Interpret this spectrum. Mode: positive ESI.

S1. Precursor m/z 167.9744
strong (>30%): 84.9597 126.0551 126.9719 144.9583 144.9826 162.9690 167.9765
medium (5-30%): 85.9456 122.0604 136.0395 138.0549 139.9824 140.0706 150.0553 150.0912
Probably not a sample metabolite as such: iron adduct ion, FeC5H6NO2+. Elutes at 66 s.

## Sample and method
Listed for the study as a whole: Synechococcus, environmental samples
Acquired on: Orbitrap Exploris 480
Material: marine DOM extract only
Method: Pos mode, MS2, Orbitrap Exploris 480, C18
Dataset: DOM Interlab Ring Trial LCMS - Lab 26
Tags: LCMS, DOM, Algal, Interlab
